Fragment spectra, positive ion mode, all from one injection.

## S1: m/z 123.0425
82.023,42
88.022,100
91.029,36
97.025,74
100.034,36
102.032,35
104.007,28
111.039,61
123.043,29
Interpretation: Ion formula probably C5H8NaO2+. This ion alone may not settle the call. Much of the strong signal is not assigned to this ion. It comes off at 91 s.

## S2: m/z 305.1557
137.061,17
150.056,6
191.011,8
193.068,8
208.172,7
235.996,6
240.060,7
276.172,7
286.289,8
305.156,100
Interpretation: The ion is C12H26NaO7+. This ion alone may not settle the call. It comes off at 126 s.

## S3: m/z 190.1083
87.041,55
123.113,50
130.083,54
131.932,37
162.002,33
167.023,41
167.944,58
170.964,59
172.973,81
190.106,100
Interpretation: The ion is C8H16NO4+. This scan alone may not settle the call. Much of the strong signal is not assigned to this ion. It comes off at 158 s.

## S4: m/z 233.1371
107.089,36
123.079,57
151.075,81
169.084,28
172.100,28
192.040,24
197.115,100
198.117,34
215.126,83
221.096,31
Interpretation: The ion is C11H21O5+. This scan alone may not settle the call. It comes off at 189 s.

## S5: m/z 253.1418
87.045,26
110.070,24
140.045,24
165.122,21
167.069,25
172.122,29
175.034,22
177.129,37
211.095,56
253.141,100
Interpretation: Losses from the precursor: C3H6 to 211.095. Low-mass fragments fit 87.045 C4H7O2+. No formula scored well. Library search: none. It comes off at 192 s.

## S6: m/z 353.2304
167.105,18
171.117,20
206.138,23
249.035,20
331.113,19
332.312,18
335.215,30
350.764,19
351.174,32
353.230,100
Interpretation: Low-mass fragments fit 171.117 C13H15+. No formula scored well. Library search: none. It comes off at 202 s.

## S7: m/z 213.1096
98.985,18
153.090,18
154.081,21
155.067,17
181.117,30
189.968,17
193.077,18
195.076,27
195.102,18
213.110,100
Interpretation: The ion is C9H18NaO4+. This ion alone may not settle the call. It comes off at 202 s.

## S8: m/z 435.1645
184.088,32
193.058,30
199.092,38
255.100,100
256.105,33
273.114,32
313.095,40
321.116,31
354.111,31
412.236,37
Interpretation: Losses from the precursor: C6H10O5 to 273.114, C6H12O6 to 255.100. No formula scored well. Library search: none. It comes off at 206 s.

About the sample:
Organism or sample type: Homo sapiens
Mass spectrometer: maXis
Method: C18 positive ESI, maXis Q-TOF
Time: week 0
Material: skin swab, Face
Treatment: personal products before study
Clinical group: healthy
Title: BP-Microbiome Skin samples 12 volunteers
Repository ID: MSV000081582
